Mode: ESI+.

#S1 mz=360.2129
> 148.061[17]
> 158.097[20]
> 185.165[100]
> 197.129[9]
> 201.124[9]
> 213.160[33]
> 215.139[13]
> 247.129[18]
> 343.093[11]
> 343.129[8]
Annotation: [M+H]+ of C16H29N3O6; a weak lead is Ile-Val-Glu, CCC(C)C(N)C(=O)NC(C(=O)NC(CCC(=O)O)C(=O)O)C(C)C or something close to it. Estimated probability 0.50. Retention 2.1 min.
Peaks: 247.129 C10H19N2O5+ (C6H11NO lost); 215.139 C10H19N2O3+ (C6H11NO3 lost); 213.160 C11H21N2O2+ (C5H9NO4 lost); 201.124 C9H17N2O3+ (C7H13NO3 lost); 197.129 C10H17N2O2+ (C6H13NO4 lost); 185.165 C10H21N2O+ (C6H9NO5 lost); 158.097 C11H12N+; 148.061 C5H10NO4+

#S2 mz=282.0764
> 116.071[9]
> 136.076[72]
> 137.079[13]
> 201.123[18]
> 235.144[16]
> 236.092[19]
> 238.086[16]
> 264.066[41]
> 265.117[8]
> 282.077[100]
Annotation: Neutral losses: H2O to 264.066, CO2 to 238.086. Ranked ion formulas (unconfirmed): C16H12NO4+ 0.91. If right, neutral C16H11NO4, [M+H]+. Assuming C16H12NO4+: peaks explained: 264.066 C16H10NO3+, 238.086 C15H12NO2+. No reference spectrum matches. Retention 2.0 min.

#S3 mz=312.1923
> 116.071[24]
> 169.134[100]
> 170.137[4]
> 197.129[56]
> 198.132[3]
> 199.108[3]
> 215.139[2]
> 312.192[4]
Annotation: [M+H]+ of C15H25N3O4; a weak lead is Pro-Val-Pro, CC(C)C(NC(=O)C1CCCN1)C(=O)N1CCCC1C(=O)O or something close to it. Estimated probability 0.52. Retention 1.9 min.
Peaks: 312.192 precursor; 197.129 C10H17N2O2+ (C5H9NO2 lost); 169.134 C9H17N2O+ (C6H9NO3 lost); 116.071 C5H10NO2+ (C10H16N2O2 lost)
Structure candidates for C15H25N3O4 [M+H]+, most likely first: Pro-Val-Pro, CC(C)C(NC(=O)C1CCCN1)C(=O)N1CCCC1C(=O)O: 0.30; Val-pro-pro, CC(C)C(N)C(=O)N1CCCC1C(=O)N1CCCC1C(=O)O: 0.11; something else: 0.59

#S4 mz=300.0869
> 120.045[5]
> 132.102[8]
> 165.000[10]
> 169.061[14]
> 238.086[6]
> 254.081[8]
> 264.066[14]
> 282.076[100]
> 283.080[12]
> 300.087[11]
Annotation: Tentative composition C16H14NO5+. Estimated probability 0.70. Retention 2.0 min.
Peaks: 300.087 precursor; 282.076 C16H12NO4+ (H2O lost); 264.066 C16H10NO3+ (2 H2O lost); 254.081 C15H12NO3+ (CH2O2 lost); 238.086 C15H12NO2+ (CH2O3 lost); 120.045 C7H6NO+ (C9H8O4 lost)

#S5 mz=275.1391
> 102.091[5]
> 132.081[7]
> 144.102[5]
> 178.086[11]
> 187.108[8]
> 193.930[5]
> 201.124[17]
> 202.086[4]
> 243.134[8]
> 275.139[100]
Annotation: C15H19N2O3+; most likely C15H18N2O3 as [M+H]+. No structure assigned. Estimated probability 0.82. Retention 2.1 min.
Peaks: 275.139 precursor; 202.086 C12H12NO2+ (C3H7NO lost); 187.108 C8H15N2O3+ (C7H4 lost); 178.086 C10H12NO2+ (C5H7NO lost); 144.102 C7H14NO2+ (C8H5NO lost); 132.081 C9H10N+ (C6H9NO3 lost); 102.091 C5H12NO+ (C10H7NO2 lost)

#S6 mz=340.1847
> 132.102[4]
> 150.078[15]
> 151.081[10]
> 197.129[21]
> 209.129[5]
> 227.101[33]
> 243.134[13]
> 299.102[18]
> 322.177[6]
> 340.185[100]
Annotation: Tentative composition C14H27N3NaO5+. This scan alone may not settle the call. Estimated probability 0.83. Retention 2.0 min.
Peaks: 340.185 precursor; 243.134 C11H19N2O4+ (C3H8NNaO lost); 227.101 C8H16N2NaO4+ (C6H11NO lost); 209.129 C11H17N2O2+ (C3H10NNaO3 lost); 197.129 C10H17N2O2+ (C4H10NNaO3 lost); 132.102 C6H14NO2+

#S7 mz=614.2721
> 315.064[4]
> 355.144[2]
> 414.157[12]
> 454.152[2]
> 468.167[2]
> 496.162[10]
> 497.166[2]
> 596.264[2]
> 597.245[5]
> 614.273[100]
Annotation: Neutral losses: NH3 to 597.245. Ranked ion formulas (unconfirmed): C26H45N3NaO10S+ 0.48. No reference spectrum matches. Retention 2.1 min.

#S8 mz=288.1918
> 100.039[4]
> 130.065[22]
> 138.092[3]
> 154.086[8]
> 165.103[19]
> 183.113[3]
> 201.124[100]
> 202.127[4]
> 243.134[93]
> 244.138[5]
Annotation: C13H26N3O4+; most likely C13H25N3O4 as [M+H]+. No structure assigned. This scan alone may not settle the call. Estimated probability 0.91. Retention 2.0 min.
Peaks: 243.134 C11H19N2O4+ (C2H7N lost); 201.124 C9H17N2O3+ (C4H9NO lost); 154.086 C8H12NO2+ (C5H14N2O2 lost); 130.065 C9H8N+ (C4H18N2O4 lost); 100.039 C4H6NO2+ (C9H20N2O2 lost)
Structure candidates for C13H25N3O4 [M+H]+, most likely first: Val-Gly-Ile, CCC(C)C(NC(=O)CNC(=O)C(N)C(C)C)C(=O)O: 0.14; Val-Gly-Leu, CC(C)CC(NC(=O)CNC(=O)C(N)C(C)C)C(=O)O: 0.04; something else: 0.82

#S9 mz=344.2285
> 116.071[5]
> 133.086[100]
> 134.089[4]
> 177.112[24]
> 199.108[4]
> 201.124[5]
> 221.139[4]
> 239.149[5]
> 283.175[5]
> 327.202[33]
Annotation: Likely heptaethylene glycol, OCCOCCOCCOCCOCCOCCOCCO (C14H30O8, [M+NH4]+). Estimated probability 0.80. Retention 2.0 min.
Peaks: 327.202 C14H31O8+ (NH3 lost); 283.175 C12H27O7+ (C2H7NO lost); 239.149 C10H23O6+ (C4H11NO2 lost); 177.112 C8H17O4+ (C6H17NO4 lost); 133.086 C6H13O3+
Structure candidates for C14H30O8 [M+NH4]+, most likely first: heptaethylene glycol, OCCOCCOCCOCCOCCOCCOCCO: 0.80; something else: 0.20

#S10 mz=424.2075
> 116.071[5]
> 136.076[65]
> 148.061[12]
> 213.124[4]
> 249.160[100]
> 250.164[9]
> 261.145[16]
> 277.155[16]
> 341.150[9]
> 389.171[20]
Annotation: [M+H]+ of C20H29N3O7; a weak lead is Leu-Tyr-Glu, CC(C)CC(N)C(=O)NC(Cc1ccc(O)cc1)C(=O)NC(CCC(=O)O)C(=O)O or something close to it. Class: Polypeptides. Estimated probability 0.52. Retention 2.1 min.
Peaks: 389.171 C20H25N2O6+ (H2O + NH3 lost); 341.150 C19H21N2O4+ (CH9NO3 lost); 277.155 C15H21N2O3+ (C5H9NO4 lost); 261.145 C11H21N2O5+ (C9H9NO2 lost); 249.160 C14H21N2O2+ (C6H9NO5 lost); 213.124 C10H17N2O3+; 148.061 C5H10NO4+; 136.076 C8H10NO+; 116.071 C5H10NO2+
Structure candidates for C20H29N3O7 [M+H]+, most likely first: Tyr-Leu-Glu, CC(C)CC(NC(=O)C(N)Cc1ccc(O)cc1)C(=O)NC(CCC(=O)O)C(=O)O: 0.10; Leu-Tyr-Glu, CC(C)CC(N)C(=O)NC(Cc1ccc(O)cc1)C(=O)NC(CCC(=O)O)C(=O)O: 0.04; something else: 0.86

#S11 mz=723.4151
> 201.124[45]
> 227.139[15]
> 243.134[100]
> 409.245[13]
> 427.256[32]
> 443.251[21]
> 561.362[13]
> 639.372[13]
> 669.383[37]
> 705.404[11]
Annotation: [M+H]+ of C31H58N6O13; a weak lead is CC(=O)N(O)CCCCCNC(=O)CCC(=O)N(O)CCCCCNC(=O)CCC(=O)N(O)CCCCCNCC1(O)OC(CO)C(O)C1O or something close to it. Class: Organooxygen compounds. Estimated probability 0.52. Retention 2.2 min.
Peaks: 705.404 C31H57N6O12+ (H2O lost); 669.383 C31H53N6O10+ (3 H2O lost); 561.362 C25H49N6O8+ (C6H10O5 lost); 443.251 C20H35N4O7+; 427.256 C20H35N4O6+; 409.245 C20H33N4O5+; 243.134 C11H19N2O4+; 227.139 C11H19N2O3+; 201.124 C9H17N2O3+
Structure candidates for C31H58N6O13 [M+H]+, most likely first: CC(=O)N(O)CCCCCNC(=O)CCC(=O)N(O)CCCCCNC(=O)CCC(=O)N(O)CCCCCNCC1(O)OC(CO)C(O)C1O: 0.39; something else: 0.61

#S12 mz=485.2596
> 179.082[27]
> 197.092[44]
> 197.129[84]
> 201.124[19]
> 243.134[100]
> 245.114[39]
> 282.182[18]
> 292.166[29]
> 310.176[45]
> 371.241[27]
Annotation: Tentative composition C22H37N4O8+. Estimated probability 0.53. Retention 2.0 min.
Peaks: 371.241 C18H33N3O5+•; 310.176 C15H24N3O4+ (C7H13NO4 lost); 292.166 C15H22N3O3+ (C7H15NO5 lost); 282.182 C14H24N3O3+; 245.114 C10H17N2O5+; 243.134 C11H19N2O4+; 201.124 C9H17N2O3+; 197.129 C10H17N2O2+; 197.092 C9H13N2O3+; 179.082 C9H11N2O2+

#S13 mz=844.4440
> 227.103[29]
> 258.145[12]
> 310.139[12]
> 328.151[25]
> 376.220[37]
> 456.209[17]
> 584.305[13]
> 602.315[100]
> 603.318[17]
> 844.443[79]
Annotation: Tentative composition C36H62N9O14+. Estimated probability 0.68. Retention 1.9 min.
Peaks: 844.443 precursor; 328.151 C14H22N3O6+; 310.139 C14H20N3O5+; 258.145 C11H20N3O4+; 227.103 C10H15N2O4+

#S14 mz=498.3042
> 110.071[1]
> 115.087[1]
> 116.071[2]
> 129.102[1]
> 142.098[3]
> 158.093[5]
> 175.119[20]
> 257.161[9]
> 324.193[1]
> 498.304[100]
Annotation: Tentative composition C22H40N7O6+. This ion alone may not settle the call. Estimated probability 0.73. Retention 1.9 min.
Peaks: 498.304 precursor; 324.193 C16H26N3O4+ (C6H14N4O2 lost); 257.161 C11H21N4O3+; 175.119 C6H15N4O2+; 158.093 C6H12N3O2+; 142.098 C6H12N3O+; 129.102 C6H13N2O+; 116.071 C5H10NO2+; 115.087 C5H11N2O+; 110.071 C5H8N3+

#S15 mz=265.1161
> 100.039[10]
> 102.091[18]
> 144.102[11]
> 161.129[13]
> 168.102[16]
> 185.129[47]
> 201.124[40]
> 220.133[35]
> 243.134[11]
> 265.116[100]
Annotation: Tentative composition C11H18N2NaO4+. This scan alone may not settle the call. Estimated probability 0.79. Retention 2.0 min.
Peaks: 265.116 precursor; 201.124 C9H17N2O3+ (C2HNaO lost); 185.129 C9H17N2O2+ (C2HNaO2 lost); 168.102 C9H14NO2+ (C2H4NNaO2 lost); 161.129 C7H17N2O2+ (C4HNaO2 lost); 144.102 C7H14NO2+ (C4H4NNaO2 lost); 102.091 C5H12NO+ (C6H6NNaO3 lost); 100.039 C4H6NO2+ (C7H12NNaO2 lost)

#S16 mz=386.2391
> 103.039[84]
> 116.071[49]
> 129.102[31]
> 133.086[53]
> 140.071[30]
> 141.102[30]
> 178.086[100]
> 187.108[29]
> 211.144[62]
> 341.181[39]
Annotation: Tentative composition C16H36NO9+. This scan alone may not settle the call. Estimated probability 0.74. Retention 2.1 min.
Peaks: 341.181 C14H29O9+ (C2H7N lost); 178.086 C10H12NO2+; 133.086 C6H13O3+; 103.039 C4H7O3+

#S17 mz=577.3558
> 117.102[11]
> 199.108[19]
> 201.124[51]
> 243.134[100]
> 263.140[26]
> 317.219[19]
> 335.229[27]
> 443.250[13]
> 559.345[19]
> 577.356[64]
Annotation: [M+H]+ of C25H48N6O9; a weak lead is CC(=O)N(O)CCCCCNC(=O)CCC(=O)N(O)CCCCCNC(=O)CCC(=O)NCCCCCN(O)O or something close to it. Estimated probability 0.52. Retention 2.1 min.
Peaks: 577.356 precursor; 559.345 C25H47N6O8+ (H2O lost); 443.250 C20H35N4O7+ (C5H14N2O2 lost); 335.229 C14H31N4O5+; 317.219 C14H29N4O4+; 263.140 C14H19N2O3+; 243.134 C11H19N2O4+; 201.124 C9H17N2O3+; 199.108 C9H15N2O3+; 117.102 C5H13N2O+
Structure candidates for C25H48N6O9 [M+H]+, most likely first: CC(=O)N(O)CCCCCNC(=O)CCC(=O)N(O)CCCCCNC(=O)CCC(=O)N(O)CCCC(O)CN (in silico): 0.07; CC(=O)N(O)CCCCCNC(=O)CCC(=O)N(O)CCCCCNC(=O)CCC(=O)NCCCCCN(O)O: 0.07; CC(=O)N(O)CCCCCNC(=O)CCC(=O)N(O)CCCCCNC(=O)C(O)CC(=O)N(O)CCCCCN (in silico): 0.03; something else: 0.83

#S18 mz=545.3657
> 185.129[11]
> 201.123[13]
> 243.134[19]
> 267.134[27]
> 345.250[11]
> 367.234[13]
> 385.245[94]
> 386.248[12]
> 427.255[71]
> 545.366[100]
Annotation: [M+H]+ of C25H48N6O7; a weak lead is CC(=O)N(O)CCCCCNC(=O)CCC(=O)NCCCCCNC(=O)CCC(=O)N(O)CCCCCN or something close to it. Estimated probability 0.52. Retention 2.1 min.
Peaks: 545.366 precursor; 427.255 C20H35N4O6+ (C5H14N2O lost); 385.245 C18H33N4O5+ (C7H16N2O2 lost); 367.234 C18H31N4O4+ (C7H18N2O3 lost); 345.250 C16H33N4O4+; 267.134 C13H19N2O4+; 243.134 C11H19N2O4+; 201.123 C9H17N2O3+; 185.129 C9H17N2O2+
Structure candidates for C25H48N6O7 [M+H]+, most likely first: CC(=O)N(O)CCCCCNC(=O)CCC(=O)NCCCCCNC(=O)CCC(=O)N(O)CCCCCN: 0.28; CC(=O)N(O)CCCCCNC(=O)CCC(=O)N(O)CCCCCNC(=O)CCC(=O)NCCCCCN: 0.12; something else: 0.60

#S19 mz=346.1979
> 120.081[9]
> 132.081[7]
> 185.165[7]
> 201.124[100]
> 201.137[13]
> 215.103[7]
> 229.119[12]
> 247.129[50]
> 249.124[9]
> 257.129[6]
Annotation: [M+H]+ of C15H27N3O6; a weak lead is Leu-Asp-Val, CC(C)CC(N)C(=O)NC(CC(=O)O)C(=O)NC(C(=O)O)C(C)C or something close to it. Estimated probability 0.52. Retention 2.0 min.
Peaks: 257.129 C15H17N2O2+ (H11NO4 lost); 249.124 C13H17N2O3+ (C2H11NO3 lost); 247.129 C10H19N2O5+ (C5H9NO lost); 229.119 C10H17N2O4+ (C5H11NO2 lost); 215.103 C9H15N2O4+ (C6H13NO2 lost); 201.124 C9H17N2O3+ (C6H11NO3 lost); 185.165 C10H21N2O+ (C5H7NO5 lost); 132.081 C9H10N+; 120.081 C8H10N+
Structure candidates for C15H27N3O6 [M+H]+, most likely first: Asp-Ile-Val, CCC(C)C(NC(=O)C(N)CC(=O)O)C(=O)NC(C(=O)O)C(C)C: 0.04; Asp-Leu-Val, CC(C)CC(NC(=O)C(N)CC(=O)O)C(=O)NC(C(=O)O)C(C)C: 0.03; Leu-Asp-Val, CC(C)CC(N)C(=O)NC(CC(=O)O)C(=O)NC(C(=O)O)C(C)C: 0.03; something else: 0.90

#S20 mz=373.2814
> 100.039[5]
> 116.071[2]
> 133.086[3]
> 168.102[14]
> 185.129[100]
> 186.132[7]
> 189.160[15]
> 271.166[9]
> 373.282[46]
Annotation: [M+H]+ of C18H36N4O4; a weak lead is Lys-Ile-Leu, CCC(C)C(NC(=O)C(N)CCCCN)C(=O)NC(CC(C)C)C(=O)O or something close to it. This scan alone may not settle the call. Estimated probability 0.51. Retention 2.0 min.
Peaks: 373.282 precursor; 271.166 C13H23N2O4+ (C5H14N2 lost); 189.160 C9H21N2O2+ (C9H16N2O2 lost); 185.129 C9H17N2O2+ (C9H20N2O2 lost); 168.102 C9H14NO2+; 100.039 C4H6NO2+

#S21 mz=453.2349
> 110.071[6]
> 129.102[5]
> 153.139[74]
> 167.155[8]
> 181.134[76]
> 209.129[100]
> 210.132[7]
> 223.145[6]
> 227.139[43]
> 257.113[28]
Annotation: C21H33N4O7+; most likely C21H32N4O7 as [M+H]+. No structure assigned. Estimated probability 0.85. Retention 1.9 min.
Peaks: 257.113 C11H17N2O5+ (C10H16N2O2 lost); 227.139 C11H19N2O3+; 223.145 C12H19N2O2+; 209.129 C11H17N2O2+; 181.134 C10H17N2O+; 167.155 C10H19N2+; 153.139 C9H17N2+; 129.102 C6H13N2O+; 110.071 C5H8N3+

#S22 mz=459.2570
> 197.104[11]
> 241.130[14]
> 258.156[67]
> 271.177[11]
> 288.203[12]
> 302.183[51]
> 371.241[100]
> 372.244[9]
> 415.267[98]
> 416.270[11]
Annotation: Neutral losses: CO2 to 415.267. Formula: undetermined. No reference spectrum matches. Retention 1.9 min.

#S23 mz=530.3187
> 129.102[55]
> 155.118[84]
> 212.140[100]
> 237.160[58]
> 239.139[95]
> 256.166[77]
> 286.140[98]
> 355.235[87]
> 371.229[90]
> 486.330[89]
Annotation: Tentative composition C24H44N5O8+. Estimated probability 0.65. Retention 2.2 min.
Peaks: 486.330 C23H44N5O6+ (CO2 lost); 371.229 C17H31N4O5+ (C7H13NO3 lost); 355.235 C17H31N4O4+ (C7H13NO4 lost); 286.140 C12H20N3O5+; 256.166 C12H22N3O3+; 239.139 C12H19N2O3+; 237.160 C13H21N2O2+; 212.140 C10H18N3O2+; 155.118 C8H15N2O+; 129.102 C6H13N2O+

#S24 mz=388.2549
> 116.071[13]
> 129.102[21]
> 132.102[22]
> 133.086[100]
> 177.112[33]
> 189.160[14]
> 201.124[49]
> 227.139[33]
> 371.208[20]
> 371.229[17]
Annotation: Tentative composition C16H38NO9+. This scan alone may not settle the call. Estimated probability 0.80. Retention 2.3 min.
Peaks: 371.229 C16H35O9+ (NH3 lost); 177.112 C8H17O4+; 133.086 C6H13O3+

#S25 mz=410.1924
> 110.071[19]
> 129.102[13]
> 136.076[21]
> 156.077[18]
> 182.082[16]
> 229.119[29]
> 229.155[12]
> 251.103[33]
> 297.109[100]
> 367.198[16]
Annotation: [M+H]+ of C19H27N3O7; a weak lead is Ile-Asp-Tyr, CCC(C)C(N)C(=O)NC(CC(=O)O)C(=O)NC(Cc1ccc(O)cc1)C(=O)O or something close to it. Estimated probability 0.51. Retention 1.9 min.
Peaks: 297.109 C13H17N2O6+ (C6H11NO lost); 251.103 C12H15N2O4+ (C7H13NO3 lost); 229.155 C11H21N2O3+ (C8H7NO4 lost); 229.119 C10H17N2O4+ (C9H11NO3 lost); 182.082 C9H12NO3+; 156.077 C6H10N3O2+; 136.076 C8H10NO+; 129.102 C6H13N2O+; 110.071 C5H8N3+

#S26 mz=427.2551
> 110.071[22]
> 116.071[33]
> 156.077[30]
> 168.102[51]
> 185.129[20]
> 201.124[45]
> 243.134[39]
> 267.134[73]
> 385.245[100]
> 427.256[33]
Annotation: Tentative composition C20H35N4O6+. Estimated probability 0.72. Retention 2.1 min.
Peaks: 427.256 precursor; 385.245 C18H33N4O5+ (C2H2O lost); 267.134 C13H19N2O4+ (C7H16N2O2 lost); 243.134 C11H19N2O4+ (C9H16N2O2 lost); 201.124 C9H17N2O3+; 185.129 C9H17N2O2+; 168.102 C9H14NO2+; 156.077 C6H10N3O2+; 116.071 C5H10NO2+; 110.071 C5H8N3+

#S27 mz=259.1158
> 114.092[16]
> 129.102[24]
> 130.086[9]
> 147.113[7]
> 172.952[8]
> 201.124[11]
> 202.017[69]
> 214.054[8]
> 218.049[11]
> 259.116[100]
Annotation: Small ions: 147.113 C6H15N2O2+, 130.086 C6H12NO2+, 129.102 C6H13N2O+, 114.092 C6H12NO+. Formula: undetermined. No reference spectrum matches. Retention 1.9 min.

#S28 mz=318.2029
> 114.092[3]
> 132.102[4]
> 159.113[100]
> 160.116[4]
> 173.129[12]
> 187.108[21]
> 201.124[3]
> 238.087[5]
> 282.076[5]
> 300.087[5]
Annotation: C14H28N3O5+; most likely C14H27N3O5 as [M+H]+. No structure assigned. Estimated probability 0.99. Retention 2.0 min.
Peaks: 187.108 C8H15N2O3+ (C6H13NO2 lost); 173.129 C8H17N2O2+ (C6H11NO3 lost); 159.113 C7H15N2O2+ (C7H13NO3 lost); 132.102 C6H14NO2+ (C8H14N2O3 lost)
Structure candidates for C14H27N3O5 [M+H]+, most likely first: Ser-Val-Leu, CC(C)CC(NC(=O)C(NC(=O)C(N)CO)C(C)C)C(=O)O: 0.25; Ser-Val-Ile, CCC(C)C(NC(=O)C(NC(=O)C(N)CO)C(C)C)C(=O)O: 0.12; something else: 0.63

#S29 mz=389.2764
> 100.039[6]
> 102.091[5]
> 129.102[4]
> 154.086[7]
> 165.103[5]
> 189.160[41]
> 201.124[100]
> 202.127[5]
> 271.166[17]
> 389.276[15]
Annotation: [M+H]+ of C18H36N4O5; a weak lead is CCCC(=O)N(O)CCCCCNC(=O)CCC(=O)N(O)CCCCCN or something close to it. Class: Fatty Acyls. Estimated probability 0.52. Retention 2.1 min.
Peaks: 389.276 precursor; 271.166 C13H23N2O4+ (C5H14N2O lost); 201.124 C9H17N2O3+ (C9H20N2O2 lost); 189.160 C9H21N2O2+; 165.103 C9H13N2O+; 154.086 C8H12NO2+; 102.091 C5H12NO+; 100.039 C4H6NO2+
Structure candidates for C18H36N4O5 [M+H]+, most likely first: CCCC(=O)N(O)CCCCCNC(=O)CCC(=O)N(O)CCCCCN: 0.32; something else: 0.68

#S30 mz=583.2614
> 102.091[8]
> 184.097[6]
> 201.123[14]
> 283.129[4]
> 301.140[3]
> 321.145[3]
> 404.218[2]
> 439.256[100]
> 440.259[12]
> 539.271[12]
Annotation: Neutral losses: CO2 to 539.271. Small ions: 102.091 C5H12NO+. Formula: undetermined. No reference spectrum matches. Retention 2.1 min.

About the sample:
Organism: Flavobacterium sp. CF108
Mass spectrometer: Q Exactive
Material: culture supernatant
Strain: Flavobacterium sp. CF108
Medium: R2A
Extract: methanol-water (1:1)
Method: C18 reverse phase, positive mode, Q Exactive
Study: Populus trees 153 microbial isolates
